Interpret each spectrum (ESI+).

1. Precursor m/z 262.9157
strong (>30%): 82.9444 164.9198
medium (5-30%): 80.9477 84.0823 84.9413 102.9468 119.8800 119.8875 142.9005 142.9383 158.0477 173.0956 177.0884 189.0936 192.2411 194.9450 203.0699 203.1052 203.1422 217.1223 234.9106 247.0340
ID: Reads as inorganic or metal-containing ion. Estimated probability 0.80. tR 35 s.

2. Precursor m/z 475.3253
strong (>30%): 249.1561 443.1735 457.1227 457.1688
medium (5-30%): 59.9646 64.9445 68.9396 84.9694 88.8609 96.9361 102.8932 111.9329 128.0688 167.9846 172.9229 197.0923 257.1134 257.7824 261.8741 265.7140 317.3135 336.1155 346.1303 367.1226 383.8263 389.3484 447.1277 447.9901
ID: Tentative composition C24H44N4NaO4+. This ion alone may not settle the call. tR 138 s.

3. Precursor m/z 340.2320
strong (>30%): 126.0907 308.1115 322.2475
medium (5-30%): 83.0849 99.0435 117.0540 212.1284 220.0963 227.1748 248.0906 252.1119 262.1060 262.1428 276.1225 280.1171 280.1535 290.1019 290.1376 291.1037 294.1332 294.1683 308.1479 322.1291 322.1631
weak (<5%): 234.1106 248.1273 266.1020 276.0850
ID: By mass alone: 126.0907 C7H12NO+, 117.0540 C5H9O3+, 99.0435 C5H7O2+, 83.0849 C6H11+. No confident formula. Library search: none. tR 275 s.

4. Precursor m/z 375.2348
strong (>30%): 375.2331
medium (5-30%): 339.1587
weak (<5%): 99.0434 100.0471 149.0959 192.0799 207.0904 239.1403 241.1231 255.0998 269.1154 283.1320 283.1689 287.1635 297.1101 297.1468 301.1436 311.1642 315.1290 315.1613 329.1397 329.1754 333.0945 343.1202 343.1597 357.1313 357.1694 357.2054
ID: By mass alone: 99.0434 C5H7O2+. No confident formula. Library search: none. tR 365 s.

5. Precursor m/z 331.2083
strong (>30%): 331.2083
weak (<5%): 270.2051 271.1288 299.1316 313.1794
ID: Tentative composition C15H32NaO6+. Possibly formed in the source. tR 356 s.

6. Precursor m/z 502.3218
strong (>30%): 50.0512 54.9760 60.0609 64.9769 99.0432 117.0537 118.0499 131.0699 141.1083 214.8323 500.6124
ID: Ion formula C22H48NO11+; adduct and structure open. This scan alone may not settle the call. tR 266 s.

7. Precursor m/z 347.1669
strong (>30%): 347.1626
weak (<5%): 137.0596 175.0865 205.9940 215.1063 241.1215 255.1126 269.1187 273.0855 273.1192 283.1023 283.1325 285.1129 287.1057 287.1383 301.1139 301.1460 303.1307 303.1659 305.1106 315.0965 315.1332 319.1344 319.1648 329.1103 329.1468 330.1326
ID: Mass differences fit C2H4 to 319.1344, C6H6 to 269.1187. No confident formula. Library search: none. tR 227 s.

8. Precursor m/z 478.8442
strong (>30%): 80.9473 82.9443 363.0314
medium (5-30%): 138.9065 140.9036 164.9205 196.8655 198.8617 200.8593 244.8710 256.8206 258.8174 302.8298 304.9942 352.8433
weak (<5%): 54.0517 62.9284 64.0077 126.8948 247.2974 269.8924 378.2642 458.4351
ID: Reads as inorganic or metal-containing ion. Estimated probability 0.80. tR 36 s.

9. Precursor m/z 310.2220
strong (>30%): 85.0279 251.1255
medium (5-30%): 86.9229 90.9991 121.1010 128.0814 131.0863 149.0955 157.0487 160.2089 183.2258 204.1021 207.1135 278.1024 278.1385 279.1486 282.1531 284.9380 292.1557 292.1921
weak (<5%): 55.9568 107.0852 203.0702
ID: By mass alone: 128.0814 C5H10N3O+, 85.0279 C4H5O2+. No confident formula. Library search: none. tR 315 s.

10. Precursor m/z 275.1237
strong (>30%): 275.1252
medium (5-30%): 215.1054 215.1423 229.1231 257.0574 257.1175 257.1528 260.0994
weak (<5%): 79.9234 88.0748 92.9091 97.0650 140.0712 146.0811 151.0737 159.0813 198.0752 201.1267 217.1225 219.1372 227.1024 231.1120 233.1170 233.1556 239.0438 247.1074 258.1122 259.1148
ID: Mass differences fit C5H7NO3 to 146.0811. By mass alone: 88.0748 C4H10NO+. No confident formula. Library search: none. tR 51 s.

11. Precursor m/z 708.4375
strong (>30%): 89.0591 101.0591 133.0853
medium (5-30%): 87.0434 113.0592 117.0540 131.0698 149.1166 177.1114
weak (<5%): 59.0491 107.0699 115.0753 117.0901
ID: Ion C31H66NO16+, likely [M+NH4]+ of C31H62O16; structure open. Estimated probability 0.87. tR 327 s.
Ranked candidates for C31H62O16 [M+NH4]+: CCOC(=O)CCOCCOCCOCCOCCOCCOCCOCCOCCOCCOCCOCCOCCOCCO (in silico), p=0.14; OCCOCCOCCOCCOCCOCCOCCOCCOCCOCCOCCOCCOCCOCCOCC1CO1, p=0.04; CCC(=O)OCCOCCOCCOCCOCCOCCOCCOCCOCCOCCOCCOCCOCCOCCO (in silico), p=0.03; other, p=0.79
Annotated peaks: 87.0434: C4H7O2+; 89.0591: C4H9O2+; 101.0591: C5H9O2+; 107.0699: C4H11O3+; 113.0592: C6H9O2+; 117.0540: C5H9O3+; 117.0901: C6H13O2+; 131.0698: C6H11O3+; 133.0853: C6H13O3+; 149.1166: C7H17O3+; 177.1114: C8H17O4+

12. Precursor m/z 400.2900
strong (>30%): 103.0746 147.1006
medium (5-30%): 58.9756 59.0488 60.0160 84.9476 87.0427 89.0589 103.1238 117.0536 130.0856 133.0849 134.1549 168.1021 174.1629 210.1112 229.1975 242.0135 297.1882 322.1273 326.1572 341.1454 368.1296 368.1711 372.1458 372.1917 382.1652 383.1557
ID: Tentative composition C18H42NO8+. Estimated probability 0.59. tR 243 s.
Ranked candidates for C18H38O8 [M+NH4]+: COCCOCCOCCOCCOCCOCCOCCOC(C)C, p=0.09; 1,4-bis[2-[2-(2-methoxyethoxy)ethoxy]ethoxy]butane, COCCOCCOCCOCCCCOCCOCCOCCOC, p=0.07; other, p=0.84
Annotated peaks: 59.0488: C3H7O+; 87.0427: C4H7O2+; 89.0589: C4H9O2+; 103.0746: C5H11O2+; 117.0536: C5H9O3+; 133.0849: C6H13O3+; 147.1006: C7H15O3+; 168.1021: C9H14NO2+; 210.1112: C11H16NO3+

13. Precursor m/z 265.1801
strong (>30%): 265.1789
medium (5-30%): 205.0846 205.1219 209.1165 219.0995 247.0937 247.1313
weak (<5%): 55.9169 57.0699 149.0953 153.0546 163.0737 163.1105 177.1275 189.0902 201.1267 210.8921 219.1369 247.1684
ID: Ion C16H25O3+, likely [M+H]+ of C16H24O3; structure open. Estimated probability 0.72. tR 22 s.
Annotated peaks: 57.0699: C4H9+; 149.0953: C10H13O+; 153.0546: C8H9O3+; 163.0737: C10H11O2+; 163.1105: C11H15O+; 177.1275: C12H17O+ (loss of C4H8O2); 201.1267: C14H17O+ (loss of C2H8O2); 205.1219: C13H17O2+ (loss of C3H8O); 209.1165: C12H17O3+ (loss of C4H8); 219.1369: C14H19O2+ (loss of C2H6O); 247.1684: C16H23O2+ (loss of H2O); 265.1789: C16H25O3+ (precursor)

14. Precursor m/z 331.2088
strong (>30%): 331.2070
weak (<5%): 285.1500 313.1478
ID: Tentative composition C15H32NaO6+. This ion alone may not settle the call. tR 295 s.

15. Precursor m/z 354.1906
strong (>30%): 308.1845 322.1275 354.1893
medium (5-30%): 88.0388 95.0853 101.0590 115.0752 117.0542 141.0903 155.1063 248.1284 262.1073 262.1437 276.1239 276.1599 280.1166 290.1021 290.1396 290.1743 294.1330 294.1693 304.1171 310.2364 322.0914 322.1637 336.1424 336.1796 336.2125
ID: Tentative composition C18H28NO6+. Estimated probability 0.65. tR 277 s.
Annotated peaks: 88.0388: C3H6NO2+; 95.0853: C7H11+; 101.0590: C5H9O2+; 115.0752: C6H11O2+; 117.0542: C5H9O3+; 141.0903: C8H13O2+; 155.1063: C9H15O2+; 280.1166: C14H18NO5+ (loss of C4H10O); 290.1743: C17H24NO3+ (loss of CH2O2 + H2O); 294.1330: C15H20NO5+ (loss of C3H8O); 294.1693: C16H24NO4+ (loss of C2H4O2); 308.1845: C17H26NO4+ (loss of CH2O2); 322.1637: C17H24NO5+ (loss of CH4O); 336.1796: C18H26NO5+ (loss of H2O); 354.1893: C18H28NO6+ (precursor)

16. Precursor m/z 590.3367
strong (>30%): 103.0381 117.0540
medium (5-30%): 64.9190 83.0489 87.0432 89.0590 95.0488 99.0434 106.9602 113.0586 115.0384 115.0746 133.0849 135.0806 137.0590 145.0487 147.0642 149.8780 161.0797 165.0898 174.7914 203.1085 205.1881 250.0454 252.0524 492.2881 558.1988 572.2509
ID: Ion C25H52NO14+, likely [M+NH4]+ of C25H48O14; structure open. This scan alone may not settle the call. Estimated probability 0.86. tR 275 s.
Ranked candidates for C25H48O14 [M+NH4]+: COC(=O)CCOCCOCCOCCOCCOCCOCCOCCOCCOCCOCC(=O)OC, p=0.21; CCOC(=O)COCCOCCOCCOCCOCCOCCOCCOCCOCCOCC(=O)OC (in silico), p=0.07; COC(=O)COCCOCCOCCOCCOCCOCCOCCOCCOCCOCCOC(C)=O, p=0.07; COC(=O)CCOCCOCCOCCOCCOCCOCCOCCOCCOCCOCCC(=O)O, p=0.04; other, p=0.61
Annotated peaks: 83.0489: C5H7O+; 87.0432: C4H7O2+; 89.0590: C4H9O2+; 95.0488: C6H7O+; 99.0434: C5H7O2+; 103.0381: C4H7O3+; 113.0586: C6H9O2+; 115.0384: C5H7O3+; 115.0746: C6H11O2+; 117.0540: C5H9O3+; 133.0849: C6H13O3+; 135.0806: C9H11O+; 137.0590: C8H9O2+; 145.0487: C6H9O4+; 147.0642: C6H11O4+; 161.0797: C7H13O4+; 165.0898: C10H13O2+

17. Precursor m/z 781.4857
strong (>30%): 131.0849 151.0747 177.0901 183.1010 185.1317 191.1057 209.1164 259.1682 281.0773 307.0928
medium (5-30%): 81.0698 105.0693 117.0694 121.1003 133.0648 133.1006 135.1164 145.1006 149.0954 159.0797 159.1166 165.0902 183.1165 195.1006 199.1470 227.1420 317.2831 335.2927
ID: By mass alone: 165.0902 C10H13O2+, 159.1166 C12H15+, 151.0747 C9H11O2+, 149.0954 C10H13O+, 145.1006 C11H13+, 135.1164 C10H15+, 133.1006 C10H13+, 131.0849 C10H11+, 121.1003 C9H13+, 117.0694 C9H9+, 105.0693 C8H9+, 81.0698 C6H9+. No confident formula. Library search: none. tR 395 s.

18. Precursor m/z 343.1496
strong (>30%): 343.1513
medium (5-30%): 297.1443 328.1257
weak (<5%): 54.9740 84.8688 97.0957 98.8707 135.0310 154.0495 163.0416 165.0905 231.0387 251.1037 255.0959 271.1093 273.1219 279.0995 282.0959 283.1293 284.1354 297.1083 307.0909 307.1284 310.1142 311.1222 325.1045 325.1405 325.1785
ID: Mass differences fit CH4O to 311.1222, 2 H2O to 307.1284, CH2O2 to 297.1443. By mass alone: 165.0905 C10H13O2+, 154.0495 C7H8NO3+. No confident formula. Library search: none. tR 73 s.

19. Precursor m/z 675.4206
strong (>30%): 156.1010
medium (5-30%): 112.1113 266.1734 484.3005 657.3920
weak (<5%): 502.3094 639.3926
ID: Tentative composition C37H59N2O9+. This ion alone may not settle the call. Estimated probability 0.59. tR 381 s.
Annotated peaks: 112.1113: C7H14N+; 156.1010: C8H14NO2+; 266.1734: C15H24NO3+; 484.3005: C26H44O8+•

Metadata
Source given for the study: environmental samples
MS platform: LTQ Orbitrap Elite
Preparation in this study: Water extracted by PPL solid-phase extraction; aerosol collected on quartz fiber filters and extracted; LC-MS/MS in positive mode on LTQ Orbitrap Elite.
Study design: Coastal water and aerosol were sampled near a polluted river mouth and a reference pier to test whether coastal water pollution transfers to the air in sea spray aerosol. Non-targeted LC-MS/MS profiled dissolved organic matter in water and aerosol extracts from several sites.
Sample: method: LC-MS/MS positive mode, LTQ Orbitrap Elite; extract: PPL solid-phase extraction; site: Imperial Beach; setting: pier ocean water; latitude and longitude as deposited: 32.58 N, 117.14 W; material: seawater or river water
Data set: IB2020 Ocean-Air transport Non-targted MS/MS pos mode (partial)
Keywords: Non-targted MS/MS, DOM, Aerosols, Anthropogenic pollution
